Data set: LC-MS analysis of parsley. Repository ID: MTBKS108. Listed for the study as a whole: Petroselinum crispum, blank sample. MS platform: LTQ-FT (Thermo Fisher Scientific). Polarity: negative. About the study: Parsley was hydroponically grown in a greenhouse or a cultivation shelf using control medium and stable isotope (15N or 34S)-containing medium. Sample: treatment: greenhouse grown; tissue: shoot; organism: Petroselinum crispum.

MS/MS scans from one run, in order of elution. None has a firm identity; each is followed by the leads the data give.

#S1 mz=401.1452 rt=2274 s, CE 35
(125.0059 4%); (160.9975 20%); (233.1494 8%); (269.0824 100%) (C16H13O4-);
(293.1271 7%)
Assignment: Composition C18H25O10-; not identified further. This scan alone may not settle the call.

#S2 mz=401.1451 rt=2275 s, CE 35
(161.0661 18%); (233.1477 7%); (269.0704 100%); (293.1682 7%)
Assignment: Composition C18H25O10-; not identified further. This scan alone may not settle the call. Some main peaks are unassigned, so the spectrum may be mixed.

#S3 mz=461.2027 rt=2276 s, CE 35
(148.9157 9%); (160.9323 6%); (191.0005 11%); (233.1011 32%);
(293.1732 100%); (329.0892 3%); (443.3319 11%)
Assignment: Composition C21H33O11-; not identified further. Another ion of the same compound would help confirm this.

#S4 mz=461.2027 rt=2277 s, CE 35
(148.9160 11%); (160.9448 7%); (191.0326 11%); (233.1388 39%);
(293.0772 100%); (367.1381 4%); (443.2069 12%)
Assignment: Ion formula probably C21H33O11-. Another ion of the same compound would help confirm this. Some main peaks are unassigned, so the spectrum may be mixed.

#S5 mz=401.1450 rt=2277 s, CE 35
(160.9996 21%); (233.0669 8%) (C9H13O7-); (269.0890 100%) (C9H17O9-); (270.0882 10%);
(293.1282 9%)
Assignment: Composition C18H25O10-; not identified further. This scan alone may not settle the call.

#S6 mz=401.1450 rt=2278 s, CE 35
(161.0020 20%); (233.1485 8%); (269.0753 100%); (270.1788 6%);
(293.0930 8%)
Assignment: Composition C18H25O10-; not identified further. This scan alone may not settle the call. Some main peaks are unassigned, so the spectrum may be mixed.

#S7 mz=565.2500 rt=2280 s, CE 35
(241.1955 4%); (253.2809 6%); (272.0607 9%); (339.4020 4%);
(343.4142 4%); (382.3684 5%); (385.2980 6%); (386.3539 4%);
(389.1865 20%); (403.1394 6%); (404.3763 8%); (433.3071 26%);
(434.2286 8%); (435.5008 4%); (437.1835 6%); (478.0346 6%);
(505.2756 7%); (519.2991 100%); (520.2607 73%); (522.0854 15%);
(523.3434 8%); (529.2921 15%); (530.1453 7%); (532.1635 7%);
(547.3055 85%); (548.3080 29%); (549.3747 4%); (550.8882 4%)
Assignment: Ion formula probably C25H41O14-. Some main peaks are unassigned, so the spectrum may be mixed.

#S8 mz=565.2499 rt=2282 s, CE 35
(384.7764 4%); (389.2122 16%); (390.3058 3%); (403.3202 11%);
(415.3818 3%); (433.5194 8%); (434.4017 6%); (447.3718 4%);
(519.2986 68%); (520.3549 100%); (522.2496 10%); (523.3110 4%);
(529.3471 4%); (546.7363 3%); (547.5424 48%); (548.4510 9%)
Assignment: Ion formula probably C25H41O14-. Some main peaks are unassigned, so the spectrum may be mixed.

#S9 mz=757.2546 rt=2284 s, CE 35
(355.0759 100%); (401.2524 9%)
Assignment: Ion formula probably C34H45O19-. This scan alone may not settle the call.

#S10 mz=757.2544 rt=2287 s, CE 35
(355.1546 100%) (C21H23O5-); (401.0941 6%) (C13H21O14-); (534.2064 3%); (610.9944 5%)
Assignment: Ion formula probably C34H45O19-. This scan alone may not settle the call.

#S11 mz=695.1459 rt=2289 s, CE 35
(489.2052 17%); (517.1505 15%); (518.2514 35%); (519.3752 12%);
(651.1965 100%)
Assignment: Ion formula probably C30H31O19-. This scan alone may not settle the call. Some main peaks are unassigned, so the spectrum may be mixed.

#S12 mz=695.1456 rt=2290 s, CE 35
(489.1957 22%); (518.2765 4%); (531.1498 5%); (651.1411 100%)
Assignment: Ion formula probably C30H31O19-. This scan alone may not settle the call. Some main peaks are unassigned, so the spectrum may be mixed.

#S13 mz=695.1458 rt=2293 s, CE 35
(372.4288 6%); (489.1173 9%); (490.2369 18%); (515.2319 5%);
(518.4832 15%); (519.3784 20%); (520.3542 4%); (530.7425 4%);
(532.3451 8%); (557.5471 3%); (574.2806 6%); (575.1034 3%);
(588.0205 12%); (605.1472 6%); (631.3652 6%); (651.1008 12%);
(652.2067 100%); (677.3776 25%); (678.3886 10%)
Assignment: Ion formula probably C30H31O19-. This scan alone may not settle the call. Some main peaks are unassigned, so the spectrum may be mixed.

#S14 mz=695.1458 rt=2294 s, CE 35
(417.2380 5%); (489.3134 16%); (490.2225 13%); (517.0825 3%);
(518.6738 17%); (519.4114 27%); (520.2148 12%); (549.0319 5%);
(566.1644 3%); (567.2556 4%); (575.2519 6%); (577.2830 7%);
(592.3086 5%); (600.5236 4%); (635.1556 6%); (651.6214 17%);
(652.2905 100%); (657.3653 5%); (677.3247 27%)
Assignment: Ion formula probably C30H31O19-. This scan alone may not settle the call. Some main peaks are unassigned, so the spectrum may be mixed.

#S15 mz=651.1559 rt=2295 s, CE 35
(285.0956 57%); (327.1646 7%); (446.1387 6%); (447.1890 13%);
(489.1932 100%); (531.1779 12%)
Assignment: Ion formula probably C29H31O17-. This scan alone may not settle the call. Some main peaks are unassigned, so the spectrum may be mixed.

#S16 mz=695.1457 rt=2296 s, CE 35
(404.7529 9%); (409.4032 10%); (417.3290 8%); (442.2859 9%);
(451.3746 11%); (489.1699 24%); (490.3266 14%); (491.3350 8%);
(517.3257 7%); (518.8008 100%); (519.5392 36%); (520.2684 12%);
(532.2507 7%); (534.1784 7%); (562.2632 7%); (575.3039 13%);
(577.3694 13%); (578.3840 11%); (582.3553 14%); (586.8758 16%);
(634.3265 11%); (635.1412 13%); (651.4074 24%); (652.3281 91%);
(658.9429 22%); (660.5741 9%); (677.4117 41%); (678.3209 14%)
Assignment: Ion formula probably C30H31O19-. This scan alone may not settle the call. Some main peaks are unassigned, so the spectrum may be mixed.

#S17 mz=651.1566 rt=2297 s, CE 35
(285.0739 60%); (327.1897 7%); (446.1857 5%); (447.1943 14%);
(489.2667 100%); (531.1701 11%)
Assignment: Ion formula probably C29H31O17-. This scan alone may not settle the call. Some main peaks are unassigned, so the spectrum may be mixed.

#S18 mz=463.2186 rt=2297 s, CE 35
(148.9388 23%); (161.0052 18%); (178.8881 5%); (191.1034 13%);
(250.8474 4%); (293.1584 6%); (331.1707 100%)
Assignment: Ion formula probably C21H35O11-. This scan alone may not settle the call. Some main peaks are unassigned, so the spectrum may be mixed.

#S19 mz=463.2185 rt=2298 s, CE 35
(148.9145 21%); (161.0206 11%); (178.9342 5%); (190.9342 11%);
(233.0808 6%); (250.9998 3%); (293.0716 11%); (331.1599 100%) (C12H27O10-)
Assignment: Ion formula probably C21H35O11-. This scan alone may not settle the call.
